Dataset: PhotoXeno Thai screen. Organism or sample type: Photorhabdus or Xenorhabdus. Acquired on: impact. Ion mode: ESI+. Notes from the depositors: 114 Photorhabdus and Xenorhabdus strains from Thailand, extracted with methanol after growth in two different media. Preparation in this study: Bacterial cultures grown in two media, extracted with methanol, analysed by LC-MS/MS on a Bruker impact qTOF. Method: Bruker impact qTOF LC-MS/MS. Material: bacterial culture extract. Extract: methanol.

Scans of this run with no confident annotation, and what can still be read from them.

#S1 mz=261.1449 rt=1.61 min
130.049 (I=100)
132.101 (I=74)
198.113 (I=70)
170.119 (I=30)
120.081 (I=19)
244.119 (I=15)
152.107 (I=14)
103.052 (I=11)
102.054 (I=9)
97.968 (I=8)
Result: [M+H]+ of C11H20N2O5; a weak lead is gamma-Glutamylleucine, CC(C)CC(NC(=O)CCC(N)C(=O)O)C(=O)O or something close to it. Class: Carboxylic acids and derivatives. Estimated probability 0.53.
Assigned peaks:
m/z 102.054 C4H8NO2+
m/z 103.052 C8H7+
m/z 120.081 C8H10N+
m/z 130.049 C5H8NO3+
m/z 132.101 C6H14NO2+
m/z 152.107 C9H14NO+
m/z 198.113 C10H16NO3+ loss of CH5NO2
m/z 244.119 C11H18NO5+ loss of NH3
Candidates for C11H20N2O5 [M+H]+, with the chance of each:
gamma-Glu-Ile, CCC(C)C(NC(=O)CCC(N)C(=O)O)C(=O)O: 0.30
2-[[(4S)-4-amino-4-carboxybutanoyl]amino]hexanoic acid, CCCCC(NC(=O)CCC(N)C(=O)O)C(=O)O: 0.11
gamma-Glutamylleucine, CC(C)CC(NC(=O)CCC(N)C(=O)O)C(=O)O: 0.04
something else: 0.55

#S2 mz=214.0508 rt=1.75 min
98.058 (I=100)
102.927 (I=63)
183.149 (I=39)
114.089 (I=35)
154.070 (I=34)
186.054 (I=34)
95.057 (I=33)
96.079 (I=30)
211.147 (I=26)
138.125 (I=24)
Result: Not annotated.

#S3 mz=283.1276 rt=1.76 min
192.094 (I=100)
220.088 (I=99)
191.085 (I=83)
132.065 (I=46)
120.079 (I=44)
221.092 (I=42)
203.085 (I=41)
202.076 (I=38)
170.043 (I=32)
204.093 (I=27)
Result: Not annotated.

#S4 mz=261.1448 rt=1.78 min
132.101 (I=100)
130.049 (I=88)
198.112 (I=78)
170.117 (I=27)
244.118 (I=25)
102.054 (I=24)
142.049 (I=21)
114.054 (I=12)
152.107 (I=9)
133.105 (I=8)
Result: Precursor loses NH3 to 244.118, C5H7NO3 to 132.101. Small ions: 102.054 C4H8NO2+.

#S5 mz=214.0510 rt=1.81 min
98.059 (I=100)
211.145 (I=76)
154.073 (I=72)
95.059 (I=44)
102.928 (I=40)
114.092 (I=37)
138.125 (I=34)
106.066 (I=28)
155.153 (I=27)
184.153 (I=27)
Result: Ion formula probably C7H13NNaO3S+. Another ion of the same compound would help confirm this. Much of the strong signal is not assigned to this ion.

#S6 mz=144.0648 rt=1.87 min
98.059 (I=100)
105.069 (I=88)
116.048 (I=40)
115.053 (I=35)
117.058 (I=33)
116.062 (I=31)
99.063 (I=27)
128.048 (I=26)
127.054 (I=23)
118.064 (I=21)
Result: Ion formula probably C6H10NO3+. May be an in-source fragment. Much of the strong signal is not assigned to this ion.

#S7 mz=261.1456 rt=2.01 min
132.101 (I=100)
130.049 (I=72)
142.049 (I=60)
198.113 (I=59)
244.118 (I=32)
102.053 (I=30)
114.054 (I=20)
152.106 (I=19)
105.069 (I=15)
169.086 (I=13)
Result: Precursor loses NH3 to 244.118. Small ions: 102.053 C4H8NO2+.

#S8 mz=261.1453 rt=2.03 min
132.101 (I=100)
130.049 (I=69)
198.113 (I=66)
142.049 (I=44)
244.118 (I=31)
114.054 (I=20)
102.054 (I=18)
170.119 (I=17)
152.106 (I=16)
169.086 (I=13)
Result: Precursor loses NH3 to 244.118. Small ions: 170.119 C9H16NO2+, 102.054 C4H8NO2+.

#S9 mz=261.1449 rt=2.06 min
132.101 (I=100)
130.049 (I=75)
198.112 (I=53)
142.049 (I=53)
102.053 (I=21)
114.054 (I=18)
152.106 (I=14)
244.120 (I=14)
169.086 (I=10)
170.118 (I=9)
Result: Precursor loses NH3 to 244.120, C5H7NO3 to 132.101. Small ions: 102.053 C4H8NO2+.

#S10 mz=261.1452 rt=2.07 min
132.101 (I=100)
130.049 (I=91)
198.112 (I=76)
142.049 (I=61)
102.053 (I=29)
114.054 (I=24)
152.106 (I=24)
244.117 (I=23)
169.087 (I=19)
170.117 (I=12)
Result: Precursor loses NH3 to 244.117. Small ions: 102.053 C4H8NO2+.

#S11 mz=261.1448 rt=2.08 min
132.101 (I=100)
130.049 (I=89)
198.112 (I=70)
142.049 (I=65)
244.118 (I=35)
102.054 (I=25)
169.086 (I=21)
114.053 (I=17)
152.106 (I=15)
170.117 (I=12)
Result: Precursor loses NH3 to 244.118, C5H7NO3 to 132.101. Small ions: 102.054 C4H8NO2+.

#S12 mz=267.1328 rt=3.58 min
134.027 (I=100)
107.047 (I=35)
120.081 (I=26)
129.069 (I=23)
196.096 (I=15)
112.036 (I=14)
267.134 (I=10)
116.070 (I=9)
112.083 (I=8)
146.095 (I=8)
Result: Small ions: 116.070 C5H10NO2+.

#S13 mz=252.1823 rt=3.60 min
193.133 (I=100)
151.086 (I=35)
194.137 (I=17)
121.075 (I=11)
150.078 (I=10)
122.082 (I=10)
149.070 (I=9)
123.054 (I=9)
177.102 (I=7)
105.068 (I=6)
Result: Unassigned.

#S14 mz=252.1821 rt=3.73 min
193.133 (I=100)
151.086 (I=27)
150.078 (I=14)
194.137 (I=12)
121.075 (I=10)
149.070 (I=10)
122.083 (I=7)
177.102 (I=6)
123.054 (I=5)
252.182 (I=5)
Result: Not annotated.

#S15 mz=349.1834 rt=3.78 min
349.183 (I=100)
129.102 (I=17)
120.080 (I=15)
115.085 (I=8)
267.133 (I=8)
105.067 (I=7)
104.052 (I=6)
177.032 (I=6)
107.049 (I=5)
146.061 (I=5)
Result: Small ions: 115.085 C5H11N2O+.

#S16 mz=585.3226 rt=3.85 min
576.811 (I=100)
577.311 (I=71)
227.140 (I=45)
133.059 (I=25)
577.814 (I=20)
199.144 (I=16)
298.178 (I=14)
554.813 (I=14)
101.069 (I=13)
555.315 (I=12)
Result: The ion is C26H45N6O9+. A better scan would help confirm this. Much of the strong signal is not assigned to this ion.

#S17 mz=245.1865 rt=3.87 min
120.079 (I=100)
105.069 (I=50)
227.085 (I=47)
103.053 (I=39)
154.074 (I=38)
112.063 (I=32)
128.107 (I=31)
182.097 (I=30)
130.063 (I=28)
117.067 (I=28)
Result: Not annotated.

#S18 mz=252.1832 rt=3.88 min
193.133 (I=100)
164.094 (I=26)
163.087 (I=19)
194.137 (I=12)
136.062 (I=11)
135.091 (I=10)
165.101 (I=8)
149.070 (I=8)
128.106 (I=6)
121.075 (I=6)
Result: Not annotated.

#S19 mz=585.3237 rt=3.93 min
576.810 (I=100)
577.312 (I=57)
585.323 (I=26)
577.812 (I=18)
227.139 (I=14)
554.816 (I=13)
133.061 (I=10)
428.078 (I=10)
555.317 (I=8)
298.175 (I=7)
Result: Ion formula probably C26H45N6O9+. A better scan would help confirm this. Much of the strong signal is not assigned to this ion.

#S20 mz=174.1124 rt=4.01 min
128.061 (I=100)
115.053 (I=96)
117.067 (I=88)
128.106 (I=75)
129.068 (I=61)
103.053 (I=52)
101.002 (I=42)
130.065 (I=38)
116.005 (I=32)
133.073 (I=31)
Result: Ion formula probably C8H16NO3+. Much of the strong signal is not assigned to this ion.

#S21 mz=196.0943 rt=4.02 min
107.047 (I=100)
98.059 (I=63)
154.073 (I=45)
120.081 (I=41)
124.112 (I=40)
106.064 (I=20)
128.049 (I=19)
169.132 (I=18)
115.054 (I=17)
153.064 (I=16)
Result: Ion formula probably C8H15NNaO3+. Another ion of the same compound would help confirm this. Estimated probability 0.77.
Assigned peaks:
m/z 120.081 C8H10N+ loss of H5NaO3

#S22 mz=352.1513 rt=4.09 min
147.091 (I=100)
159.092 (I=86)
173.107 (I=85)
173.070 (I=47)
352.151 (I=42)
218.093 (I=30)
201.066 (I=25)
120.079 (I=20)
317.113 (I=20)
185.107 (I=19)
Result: Tentatively Cc1cc2nc(C(N)=O)c(=O)n(CC(O)C(O)C(O)CO)c2cc1C (C16H21N3O6, [M+H]+). Estimated probability 0.60.
Assigned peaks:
m/z 120.079 C8H10N+
m/z 147.091 C9H11N2+
m/z 159.092 C10H11N2+
m/z 173.070 C10H9N2O+
m/z 173.107 C11H13N2+
m/z 185.107 C12H13N2+
m/z 201.066 C11H9N2O2+
m/z 317.113 C16H17N2O5+ loss of H2O + NH3
m/z 352.151 precursor
Candidates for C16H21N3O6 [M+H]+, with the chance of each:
Cc1cc2nc(C(N)=O)c(=O)n(CC(O)C(O)C(O)CO)c2cc1C: 0.60
Cc1ccc2nc(C(N)=O)c(=O)n(CC(O)C(O)C(O)CO)c2c1C: 0.08
something else: 0.32

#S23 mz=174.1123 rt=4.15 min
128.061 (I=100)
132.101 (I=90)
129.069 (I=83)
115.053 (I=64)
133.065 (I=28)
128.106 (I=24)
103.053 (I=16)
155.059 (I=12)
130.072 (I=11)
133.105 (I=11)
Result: Ion C8H16NO3+, likely [M+H]+ of C8H15NO3; structure open. Much of the strong signal is not assigned to this ion.

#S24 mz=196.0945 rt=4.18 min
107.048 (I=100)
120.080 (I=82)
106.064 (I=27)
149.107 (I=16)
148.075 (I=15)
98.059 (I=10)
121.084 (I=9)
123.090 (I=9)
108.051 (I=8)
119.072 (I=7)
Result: Ion C8H15NNaO3+, likely [M+Na]+ of C8H15NO3; structure open. Another ion of the same compound would help confirm this. Estimated probability 0.78.
Assigned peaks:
m/z 98.059 C5H8NO+ loss of C3H7NaO2
m/z 107.048 C7H7O+ loss of CH8NNaO2
m/z 120.080 C8H10N+ loss of H5NaO3

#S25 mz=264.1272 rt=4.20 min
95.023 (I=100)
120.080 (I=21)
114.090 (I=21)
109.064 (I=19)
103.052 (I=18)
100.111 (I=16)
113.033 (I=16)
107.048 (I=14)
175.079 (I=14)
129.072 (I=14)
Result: Small ions: 100.111 C6H14N+.

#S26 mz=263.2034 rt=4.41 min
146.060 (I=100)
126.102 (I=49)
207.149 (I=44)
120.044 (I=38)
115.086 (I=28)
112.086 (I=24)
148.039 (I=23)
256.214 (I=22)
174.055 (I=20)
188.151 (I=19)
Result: Not annotated.

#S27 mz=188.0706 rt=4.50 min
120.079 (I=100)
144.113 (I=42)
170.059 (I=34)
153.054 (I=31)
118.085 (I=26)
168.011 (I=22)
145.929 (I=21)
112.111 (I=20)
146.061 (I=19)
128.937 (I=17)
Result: Ion formula probably C11H10NO2+. Much of the strong signal is not assigned to this ion.

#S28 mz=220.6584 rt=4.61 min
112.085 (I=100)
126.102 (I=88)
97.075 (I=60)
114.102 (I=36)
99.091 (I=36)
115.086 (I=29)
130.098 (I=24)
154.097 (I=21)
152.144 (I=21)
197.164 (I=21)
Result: Unknown.

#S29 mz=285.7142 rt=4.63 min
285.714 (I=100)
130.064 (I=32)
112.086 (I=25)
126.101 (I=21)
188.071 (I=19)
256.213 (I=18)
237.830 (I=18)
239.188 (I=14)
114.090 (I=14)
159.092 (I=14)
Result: Not annotated.

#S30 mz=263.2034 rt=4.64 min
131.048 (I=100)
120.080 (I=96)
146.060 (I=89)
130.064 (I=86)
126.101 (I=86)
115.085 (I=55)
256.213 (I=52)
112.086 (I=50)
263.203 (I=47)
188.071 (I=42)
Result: Unknown.
